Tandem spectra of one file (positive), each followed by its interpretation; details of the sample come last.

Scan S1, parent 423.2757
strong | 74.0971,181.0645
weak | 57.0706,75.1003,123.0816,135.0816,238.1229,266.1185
Tentative formulas, best first: C25H35N4O2+ 0.73. If right, neutral C25H34N4O2, [M+H]+. If C25H35N4O2+: fragments: 266.1185 C17H16NO2+, 181.0645 C13H9O+, 74.0971 C4H12N+, 57.0706 C4H9+. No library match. Observed at 7.7 min.

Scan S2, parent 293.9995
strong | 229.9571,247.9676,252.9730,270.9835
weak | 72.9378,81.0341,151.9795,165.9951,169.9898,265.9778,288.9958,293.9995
Likely inorganic or metal-containing ion. Observed at 7.7 min.

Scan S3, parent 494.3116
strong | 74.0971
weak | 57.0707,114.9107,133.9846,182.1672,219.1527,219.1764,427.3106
Best ion formula, uncertain: C27H44NO7+. Another ion of the same compound would help confirm this. Observed at 7.8 min.
Fragment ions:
- m/z 57.0707 C4H9+
- m/z 74.0971 C4H12N+

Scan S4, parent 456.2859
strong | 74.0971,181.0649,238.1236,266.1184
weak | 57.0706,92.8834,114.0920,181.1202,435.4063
Tentative formulas, best first: C26H38N3O4+ 0.81. If right, neutral C26H37N3O4, [M+H]+. If C26H38N3O4+: main product ions: 266.1184 C17H16NO2+, 238.1236 C16H16NO+, 181.0649 C13H9O+, 74.0971 C4H12N+, 57.0706 C4H9+. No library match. Observed at 7.8 min.

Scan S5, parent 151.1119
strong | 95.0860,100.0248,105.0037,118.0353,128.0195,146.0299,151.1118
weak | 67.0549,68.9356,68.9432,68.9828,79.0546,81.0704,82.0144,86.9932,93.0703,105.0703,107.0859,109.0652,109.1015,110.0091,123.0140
Composition C10H15O+; not identified further. Much of the strong signal is not assigned to this ion. Observed at 7.8 min.

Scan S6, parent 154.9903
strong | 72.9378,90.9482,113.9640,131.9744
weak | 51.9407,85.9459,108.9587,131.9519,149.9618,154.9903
Likely inorganic or metal-containing ion. Observed at 7.9 min.

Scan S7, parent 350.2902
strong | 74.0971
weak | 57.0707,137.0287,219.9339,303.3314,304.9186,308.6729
Best ion formula, uncertain: C18H40NO5+. Observed at 7.9 min.
Fragment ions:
- m/z 57.0707 C4H9+
- m/z 74.0971 C4H12N+

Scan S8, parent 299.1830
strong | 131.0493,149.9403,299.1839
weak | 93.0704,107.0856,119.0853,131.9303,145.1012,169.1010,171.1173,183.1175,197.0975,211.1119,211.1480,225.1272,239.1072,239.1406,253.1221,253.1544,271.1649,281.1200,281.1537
Low-mass fragments fit 171.1173 C13H15+, 145.1012 C11H13+, 107.0856 C8H11+, 93.0704 C7H9+. No formula scored well. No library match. Observed at 7.9 min.

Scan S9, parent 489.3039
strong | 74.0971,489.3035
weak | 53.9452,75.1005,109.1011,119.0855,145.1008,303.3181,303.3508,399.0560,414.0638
Low-mass fragments fit 119.0855 C9H11+, 109.1011 C8H13+, 74.0971 C4H12N+. No formula scored well. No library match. Observed at 7.9 min.

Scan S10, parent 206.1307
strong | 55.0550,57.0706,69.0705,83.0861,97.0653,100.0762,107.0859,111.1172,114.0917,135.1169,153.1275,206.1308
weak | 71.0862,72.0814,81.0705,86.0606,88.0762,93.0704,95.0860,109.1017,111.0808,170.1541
Precursor loses HCl to 170.1541. Low-mass fragments fit 170.1541 C10H20NO+, 153.1275 C10H17O+, 135.1169 C10H15+, 114.0917 C6H12NO+, 111.1172 C8H15+, 111.0808 C7H11O+, 109.1017 C8H13+, 107.0859 C8H11+, 100.0762 C5H10NO+, 97.0653 C6H9O+, 95.0860 C7H11+, 93.0704 C7H9+, 88.0762 C4H10NO+, 86.0606 C4H8NO+, 83.0861 C6H11+, 81.0705 C6H9+, 72.0814 C4H10N+, 71.0862 C5H11+, 69.0705 C5H9+. No formula scored well. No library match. Observed at 7.9 min.

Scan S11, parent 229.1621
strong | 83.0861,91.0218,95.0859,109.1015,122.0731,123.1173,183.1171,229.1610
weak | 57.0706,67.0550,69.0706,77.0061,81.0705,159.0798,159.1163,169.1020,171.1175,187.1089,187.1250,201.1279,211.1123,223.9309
Tentative formulas, best first: C13H25OS+ 0.66. If right, neutral C13H24OS, [M+H]+. If C13H25OS+: main product ions: 123.1173 C9H15+, 109.1015 C8H13+, 95.0859 C7H11+, 91.0218 C3H7OS+, 83.0861 C6H11+, 81.0705 C6H9+, 77.0061 C2H5OS+, 69.0706 C5H9+, 67.0550 C5H7+, 57.0706 C4H9+. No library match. Observed at 7.9 min.

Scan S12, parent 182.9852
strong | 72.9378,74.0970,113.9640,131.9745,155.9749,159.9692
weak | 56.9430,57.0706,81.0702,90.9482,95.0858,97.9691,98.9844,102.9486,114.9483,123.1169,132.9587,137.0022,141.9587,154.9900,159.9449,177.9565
Likely inorganic or metal-containing ion. Observed at 7.9 min.

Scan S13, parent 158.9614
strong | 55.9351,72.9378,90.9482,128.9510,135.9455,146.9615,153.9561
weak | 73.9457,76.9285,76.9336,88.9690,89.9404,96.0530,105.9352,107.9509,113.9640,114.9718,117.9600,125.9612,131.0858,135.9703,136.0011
Likely inorganic or metal-containing ion. Observed at 7.9 min.

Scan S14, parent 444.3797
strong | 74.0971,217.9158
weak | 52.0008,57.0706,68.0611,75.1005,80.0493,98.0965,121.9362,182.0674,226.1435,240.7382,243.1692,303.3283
Low-mass fragments fit 98.0965 C6H12N+, 74.0971 C4H12N+. Tentative formulas, best first: C24H50N3O4+ 0.22. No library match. Observed at 7.9 min.

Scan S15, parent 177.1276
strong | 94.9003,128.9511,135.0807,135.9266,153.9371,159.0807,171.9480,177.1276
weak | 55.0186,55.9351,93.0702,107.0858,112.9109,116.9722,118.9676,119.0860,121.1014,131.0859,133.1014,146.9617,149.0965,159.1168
Ion C12H17O+, likely [M+H]+ of C12H16O; structure open. Much of the strong signal is not assigned to this ion. Observed at 7.9 min.

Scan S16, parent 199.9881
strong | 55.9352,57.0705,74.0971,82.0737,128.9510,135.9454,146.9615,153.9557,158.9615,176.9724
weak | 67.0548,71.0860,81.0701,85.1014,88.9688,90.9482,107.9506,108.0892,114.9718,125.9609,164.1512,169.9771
Likely inorganic or metal-containing ion. Observed at 7.9 min.

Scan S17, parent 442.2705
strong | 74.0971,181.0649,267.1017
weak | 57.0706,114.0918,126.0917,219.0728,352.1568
Tentative formulas, best first: C25H36N3O4+ 0.88. If right, neutral C25H35N3O4, [M+H]+. If C25H36N3O4+: peaks explained: 267.1017 C17H15O3+, 181.0649 C13H9O+, 74.0971 C4H12N+, 57.0706 C4H9+. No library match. Observed at 7.9 min.

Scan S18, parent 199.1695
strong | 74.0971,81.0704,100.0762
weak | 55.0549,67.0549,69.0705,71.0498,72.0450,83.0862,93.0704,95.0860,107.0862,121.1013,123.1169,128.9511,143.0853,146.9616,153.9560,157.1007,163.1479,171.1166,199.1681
Composition C12H23O2+; not identified further. Much of the strong signal is not assigned to this ion. Observed at 8.0 min.

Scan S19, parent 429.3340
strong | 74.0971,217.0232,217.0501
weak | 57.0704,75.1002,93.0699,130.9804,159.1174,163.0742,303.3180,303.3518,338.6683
Low-mass fragments fit 74.0971 C4H12N+, 57.0704 C4H9+. No formula scored well. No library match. Observed at 8.0 min.

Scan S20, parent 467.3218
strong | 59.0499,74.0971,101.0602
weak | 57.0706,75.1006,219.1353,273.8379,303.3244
Low-mass fragments fit 101.0602 C5H9O2+, 74.0971 C4H12N+. No formula scored well. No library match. Observed at 8.0 min.

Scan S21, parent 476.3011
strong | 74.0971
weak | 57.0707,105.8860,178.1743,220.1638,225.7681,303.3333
Best ion formula, uncertain: C27H42NO6+. This scan alone may not settle the call. Observed at 8.0 min.
Fragment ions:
- m/z 57.0707 C4H9+
- m/z 74.0971 C4H12N+

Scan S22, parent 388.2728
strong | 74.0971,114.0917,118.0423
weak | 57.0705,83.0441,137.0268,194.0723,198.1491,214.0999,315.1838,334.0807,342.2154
Low-mass fragments fit 114.0917 C6H12NO+, 74.0971 C4H12N+, 57.0705 C4H9+. No formula scored well. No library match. Observed at 8.0 min.

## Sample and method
Source given for the study: environmental samples
MS platform: Q Exactive
Method: LC-MS/MS positive mode, Q Exactive
Material: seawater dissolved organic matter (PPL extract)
Setting: shipboard incubation experiment
Dataset: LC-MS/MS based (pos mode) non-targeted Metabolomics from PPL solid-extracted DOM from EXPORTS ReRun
